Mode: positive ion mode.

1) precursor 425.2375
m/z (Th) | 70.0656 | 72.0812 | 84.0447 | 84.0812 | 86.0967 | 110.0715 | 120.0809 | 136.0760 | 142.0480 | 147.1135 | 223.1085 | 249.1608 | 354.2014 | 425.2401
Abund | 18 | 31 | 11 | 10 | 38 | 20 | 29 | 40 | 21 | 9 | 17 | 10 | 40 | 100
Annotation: Tentative composition C18H34N4NaO6+. Confidence 0.69. Retention 33 s.
Fragment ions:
  70.0656 C4H8N+
  72.0812 C4H10N+
  84.0447 C4H6NO+
  84.0812 C5H10N+
  86.0967 C5H12N+
  110.0715 C5H8N3+
  120.0809 C8H10N+
  136.0760 C8H10NO+
  142.0480 C4H9NNaO3+
  147.1135 C6H15N2O2+
  223.1085 C11H15N2O3+
  425.2401 C18H34N4NaO6+ precursor

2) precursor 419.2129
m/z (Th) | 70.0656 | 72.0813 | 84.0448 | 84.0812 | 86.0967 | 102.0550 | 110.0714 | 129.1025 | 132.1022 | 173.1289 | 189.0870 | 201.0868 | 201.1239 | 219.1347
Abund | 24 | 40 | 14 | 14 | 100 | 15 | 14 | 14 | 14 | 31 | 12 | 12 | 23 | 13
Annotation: C17H31N4O8+; most likely C17H30N4O8 as [M+H]+. No structure assigned. This scan alone may not settle the call. Confidence 0.89. Retention 34 s.
Fragment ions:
  70.0656 C4H8N+
  72.0813 C4H10N+
  84.0448 C4H6NO+
  84.0812 C5H10N+
  86.0967 C5H12N+
  102.0550 C4H8NO2+
  110.0714 C5H8N3+
  129.1025 C6H13N2O+
  132.1022 C6H14NO2+
  173.1289 C8H17N2O2+
  189.0870 C7H13N2O4+
  201.0868 C8H13N2O4+
  201.1239 C9H17N2O3+
  219.1347 C9H19N2O4+

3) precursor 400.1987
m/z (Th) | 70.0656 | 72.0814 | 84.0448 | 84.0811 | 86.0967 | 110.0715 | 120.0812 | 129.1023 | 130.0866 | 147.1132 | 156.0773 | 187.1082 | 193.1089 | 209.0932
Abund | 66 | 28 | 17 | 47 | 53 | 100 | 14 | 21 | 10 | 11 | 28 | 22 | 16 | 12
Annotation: Tentative composition C20H26N5O4+. This scan alone may not settle the call. Confidence 0.57. Retention 34 s.
Possible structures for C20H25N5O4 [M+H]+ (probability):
  NC(Cc1ccccc1)C(=O)N1CCCC1C(=O)NC(Cc1cnc[nH]1)C(=O)O, p=0.32
  O=C(O)C(Cc1cnc[nH]1)NC(=O)C(Cc1ccccc1)NC(=O)C1CCCN1, p=0.06
  something else, p=0.62
Fragment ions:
  70.0656 C4H8N+
  72.0814 C4H10N+
  84.0448 C4H6NO+
  84.0811 C5H10N+
  86.0967 C5H12N+
  110.0715 C5H8N3+
  120.0812 C8H10N+
  129.1023 C6H13N2O+
  130.0866 C6H12NO2+
  147.1132 C6H15N2O2+
  156.0773 C6H10N3O2+
  187.1082 C8H15N2O3+
  193.1089 C9H13N4O+
  209.0932 C10H13N2O3+ loss of C10H13N3O

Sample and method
Organism: Mus musculus
MS platform: Q Exactive
Study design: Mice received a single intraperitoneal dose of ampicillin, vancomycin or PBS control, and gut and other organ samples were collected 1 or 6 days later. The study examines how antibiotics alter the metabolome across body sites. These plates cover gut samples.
Material: caecum
Method: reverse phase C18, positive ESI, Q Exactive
Extract: methanol-water (1:1)
Dataset: ABX 3D Mouse Plates 1-16
